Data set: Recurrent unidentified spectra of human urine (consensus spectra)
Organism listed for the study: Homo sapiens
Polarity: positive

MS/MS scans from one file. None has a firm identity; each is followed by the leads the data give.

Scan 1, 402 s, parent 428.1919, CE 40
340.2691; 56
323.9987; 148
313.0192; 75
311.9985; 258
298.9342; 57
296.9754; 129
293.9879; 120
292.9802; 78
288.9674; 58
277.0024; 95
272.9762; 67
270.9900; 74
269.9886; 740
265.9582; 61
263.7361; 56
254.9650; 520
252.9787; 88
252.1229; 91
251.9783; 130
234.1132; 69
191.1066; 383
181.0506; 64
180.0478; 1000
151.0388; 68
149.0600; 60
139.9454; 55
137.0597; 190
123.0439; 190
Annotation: Low-mass fragments fit 151.0388 C8H7O3+, 123.0439 C7H7O2+.

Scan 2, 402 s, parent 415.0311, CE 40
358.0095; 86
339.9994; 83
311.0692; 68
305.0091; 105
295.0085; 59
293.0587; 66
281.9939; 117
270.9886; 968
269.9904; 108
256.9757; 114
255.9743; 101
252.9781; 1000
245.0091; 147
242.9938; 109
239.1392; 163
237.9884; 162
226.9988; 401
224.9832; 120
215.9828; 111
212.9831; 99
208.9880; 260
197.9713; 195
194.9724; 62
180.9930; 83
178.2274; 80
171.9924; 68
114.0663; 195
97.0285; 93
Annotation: Reads as inorganic or metal-containing ion. A better scan would help confirm this.

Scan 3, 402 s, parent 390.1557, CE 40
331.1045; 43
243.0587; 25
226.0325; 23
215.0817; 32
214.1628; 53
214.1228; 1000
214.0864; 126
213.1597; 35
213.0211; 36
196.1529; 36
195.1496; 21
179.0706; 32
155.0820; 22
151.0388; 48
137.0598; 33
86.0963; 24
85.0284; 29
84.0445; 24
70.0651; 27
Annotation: Ion formula C20H24NO7+; adduct and structure open. A better scan would help confirm this.
Peak formulas, by exact mass: 151.0388 C8H7O3+ | 214.0864 C13H12NO2+ | 214.1228 C14H16NO+

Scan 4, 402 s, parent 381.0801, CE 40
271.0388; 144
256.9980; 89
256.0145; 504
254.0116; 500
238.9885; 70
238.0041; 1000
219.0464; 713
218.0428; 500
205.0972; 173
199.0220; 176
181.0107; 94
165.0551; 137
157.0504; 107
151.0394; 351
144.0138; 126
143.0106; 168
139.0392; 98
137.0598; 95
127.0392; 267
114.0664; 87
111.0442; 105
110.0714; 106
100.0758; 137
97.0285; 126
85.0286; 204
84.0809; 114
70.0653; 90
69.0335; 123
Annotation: Low-mass fragments fit 139.0392 C7H7O3+, 127.0392 C6H7O3+, 114.0664 C4H8N3O+, 111.0442 C6H7O2+, 110.0714 C5H8N3+, 100.0758 C5H10NO+, 97.0285 C5H5O2+, 85.0286 C4H5O2+, 84.0809 C5H10N+, 70.0653 C4H8N+, 69.0335 C4H5O+.

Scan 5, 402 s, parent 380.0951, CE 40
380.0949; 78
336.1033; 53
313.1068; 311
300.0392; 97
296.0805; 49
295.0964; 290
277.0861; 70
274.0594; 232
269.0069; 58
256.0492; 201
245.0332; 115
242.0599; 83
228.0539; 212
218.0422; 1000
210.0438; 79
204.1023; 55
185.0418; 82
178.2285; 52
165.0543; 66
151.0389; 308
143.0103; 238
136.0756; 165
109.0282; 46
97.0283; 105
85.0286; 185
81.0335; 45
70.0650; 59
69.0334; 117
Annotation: Likely formula C15H19NO9 ([M+Na]+, ion C15H19NNaO9+). A better scan would help confirm this.
Peak formulas, by exact mass: 69.0334 C4H5O+ | 70.0650 C4H8N+ | 81.0335 C5H5O+ | 85.0286 C4H5O2+ | 97.0283 C5H5O2+ | 109.0282 C6H5O2+ | 136.0756 C8H10NO+ | 143.0103 C7H4NaO2+ | 151.0389 C8H7O3+ | 165.0543 C9H9O3+ | 185.0418 C6H10NaO5+ | 204.1023 C12H14NO2+ | 218.0422 C9H9NNaO4+ | 245.0332 C12H7NO5+• | 380.0949 precursor
Ranked candidates for C15H19NO9 [M+Na]+: cyclo-dopa 5-O-glucoside, O=C(O)C1Cc2cc(OC3OC(CO)C(O)C(O)C3O)c(O)cc2N1 10% | COc1cc(C=C[N+](=O)[O-])ccc1OC1OC(CO)C(O)C(O)C1O 3% | not listed 87%

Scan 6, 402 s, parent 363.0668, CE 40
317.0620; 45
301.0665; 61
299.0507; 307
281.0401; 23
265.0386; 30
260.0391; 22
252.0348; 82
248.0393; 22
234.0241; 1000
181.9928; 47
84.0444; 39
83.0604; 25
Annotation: Neutral losses: CH2O2 + H2O to 299.0507, C5H7NO3 to 234.0241.

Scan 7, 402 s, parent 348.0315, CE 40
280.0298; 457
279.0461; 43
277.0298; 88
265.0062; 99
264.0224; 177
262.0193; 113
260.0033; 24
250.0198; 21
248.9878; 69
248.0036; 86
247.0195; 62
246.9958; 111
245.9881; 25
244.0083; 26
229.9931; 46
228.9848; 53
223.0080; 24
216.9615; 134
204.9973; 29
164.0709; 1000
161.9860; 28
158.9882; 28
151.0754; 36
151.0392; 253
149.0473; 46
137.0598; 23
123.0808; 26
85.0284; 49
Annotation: Probably not a sample metabolite as such: calcium adduct ion, CaC15H15NO4Cl+.

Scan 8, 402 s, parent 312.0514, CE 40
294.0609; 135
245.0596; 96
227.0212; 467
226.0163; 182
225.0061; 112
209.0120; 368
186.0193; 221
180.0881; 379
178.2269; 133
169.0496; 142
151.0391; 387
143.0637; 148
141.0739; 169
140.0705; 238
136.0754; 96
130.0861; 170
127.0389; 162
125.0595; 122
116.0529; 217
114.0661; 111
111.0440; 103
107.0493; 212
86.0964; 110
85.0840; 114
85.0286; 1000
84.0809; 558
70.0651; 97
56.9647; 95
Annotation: Likely formula C11H15NO6S ([M+Na]+, ion C11H15NNaO6S+). Likely class: Carboxylic acids and derivatives. A better scan would help confirm this.
Peak formulas, by exact mass: 70.0651 C4H8N+ | 84.0809 C5H10N+ | 85.0286 C4H5O2+ | 86.0964 C5H12N+ | 107.0493 C7H7O+ | 111.0440 C6H7O2+ | 116.0529 C5H10NS+ | 125.0595 C7H9O2+ | 127.0389 C6H7O3+ | 130.0861 C6H12NO2+ | 136.0754 C8H10NO+ | 140.0705 C7H10NO2+ | 141.0739 C8H13S+ | 151.0391 C8H7O3+ | 169.0496 C8H9O4+ | 209.0120 C6H9O6S+ | 225.0061 C7H8NNaO4S+• | 226.0163 C9H8NO4S+ loss of C2H7NaO2

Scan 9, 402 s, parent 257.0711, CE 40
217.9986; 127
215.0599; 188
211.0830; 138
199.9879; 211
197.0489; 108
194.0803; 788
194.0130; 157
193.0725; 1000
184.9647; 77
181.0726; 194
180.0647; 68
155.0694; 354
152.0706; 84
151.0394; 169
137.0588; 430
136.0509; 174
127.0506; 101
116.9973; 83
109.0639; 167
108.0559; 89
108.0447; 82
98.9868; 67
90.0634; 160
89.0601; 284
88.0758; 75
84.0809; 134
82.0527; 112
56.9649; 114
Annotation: Tentatively 1,3-dimethyl-7-(methylsulfinylmethyl)purine-2,6-dione, Cn1c(=O)c2c(ncn2C[S+](C)[O-])n(C)c1=O (C9H12N4O3S, [M+H]+). A better scan would help confirm this.
Peak formulas, by exact mass: 84.0809 C5H10N+ | 88.0758 C4H10NO+ | 89.0601 C4H9O2+ | 108.0447 C6H6NO+ | 108.0559 C5H6N3+ | 109.0639 C5H7N3+• | 127.0506 C5H7N2O2+ | 136.0509 C6H6N3O+ | 137.0588 C6H7N3O+• | 152.0706 C8H10NO2+ | 155.0694 C6H9N3O2+• | 181.0726 C7H9N4O2+ loss of C2H4OS | 193.0725 C8H9N4O2+ loss of CH4OS | 194.0803 C8H10N4O2+• | 197.0489 C7H9N4OS+ loss of C2H4O2 | 211.0830 C8H11N4O3+ loss of CH2S | 215.0599 C7H11N4O2S+ loss of C2H2O
Ranked candidates for C9H12N4O3S [M+H]+: 1,3-dimethyl-7-(methylsulfinylmethyl)purine-2,6-dione, Cn1c(=O)c2c(ncn2C[S+](C)[O-])n(C)c1=O 60% | not listed 40%

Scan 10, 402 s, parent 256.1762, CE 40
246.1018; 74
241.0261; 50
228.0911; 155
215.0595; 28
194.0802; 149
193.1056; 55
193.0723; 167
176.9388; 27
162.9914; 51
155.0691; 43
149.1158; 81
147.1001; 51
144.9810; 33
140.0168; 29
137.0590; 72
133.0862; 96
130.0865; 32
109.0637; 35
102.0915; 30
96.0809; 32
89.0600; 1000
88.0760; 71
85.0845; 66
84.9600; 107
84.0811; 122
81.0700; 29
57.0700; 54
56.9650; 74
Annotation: [M+NH4]+ of C10H22O6; a weak lead is pentaethylene glycol, OCCOCCOCCOCCOCCO or something close to it. Likely class: Organooxygen compounds. A better scan would help confirm this.
Peak formulas, by exact mass: 57.0700 C4H9+ | 89.0600 C4H9O2+ | 133.0862 C6H13O3+ | 137.0590 C8H9O2+
Ranked candidates for C10H22O6 [M+NH4]+: pentaethylene glycol, OCCOCCOCCOCCOCCO 28% | not listed 72%

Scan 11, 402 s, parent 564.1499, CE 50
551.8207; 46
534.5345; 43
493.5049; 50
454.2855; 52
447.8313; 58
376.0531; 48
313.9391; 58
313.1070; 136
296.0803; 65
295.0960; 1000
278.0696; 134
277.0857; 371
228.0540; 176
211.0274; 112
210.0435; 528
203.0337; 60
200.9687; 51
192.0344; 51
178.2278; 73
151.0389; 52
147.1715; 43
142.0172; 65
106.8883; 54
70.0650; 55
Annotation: Low-mass fragments fit 151.0389 C8H7O3+, 70.0650 C4H8N+.

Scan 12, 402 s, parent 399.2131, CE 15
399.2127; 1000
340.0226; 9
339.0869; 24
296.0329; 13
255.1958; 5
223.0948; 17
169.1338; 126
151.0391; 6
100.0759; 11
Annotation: Low-mass fragments fit 169.1338 C9H17N2O+, 100.0759 C5H10NO+. Tentative formulas, best first: C19H31N2O7+ 0.15.

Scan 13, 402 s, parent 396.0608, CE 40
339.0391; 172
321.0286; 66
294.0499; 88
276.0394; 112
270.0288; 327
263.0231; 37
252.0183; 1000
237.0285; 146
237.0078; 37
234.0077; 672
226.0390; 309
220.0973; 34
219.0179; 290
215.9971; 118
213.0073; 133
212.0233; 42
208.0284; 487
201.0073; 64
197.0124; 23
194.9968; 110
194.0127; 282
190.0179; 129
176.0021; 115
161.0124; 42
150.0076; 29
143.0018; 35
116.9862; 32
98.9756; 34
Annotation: Reads as metal adduct ion.

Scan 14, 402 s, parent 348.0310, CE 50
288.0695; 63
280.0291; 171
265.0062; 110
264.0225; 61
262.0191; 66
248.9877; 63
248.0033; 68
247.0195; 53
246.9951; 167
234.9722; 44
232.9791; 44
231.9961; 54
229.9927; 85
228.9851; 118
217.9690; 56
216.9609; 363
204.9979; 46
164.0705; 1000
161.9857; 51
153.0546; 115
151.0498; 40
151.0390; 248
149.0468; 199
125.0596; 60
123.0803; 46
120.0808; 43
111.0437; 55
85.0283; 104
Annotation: Low-mass fragments fit 153.0546 C8H9O3+, 125.0596 C7H9O2+, 85.0283 C4H5O2+.

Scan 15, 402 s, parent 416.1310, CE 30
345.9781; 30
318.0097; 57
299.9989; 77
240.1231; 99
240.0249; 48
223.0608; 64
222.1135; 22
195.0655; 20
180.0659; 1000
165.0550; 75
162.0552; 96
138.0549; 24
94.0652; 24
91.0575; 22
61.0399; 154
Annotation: Tentative formulas, best first: C16H22N3O10+ 0.24; C17H26N3O5S2+ 0.11.
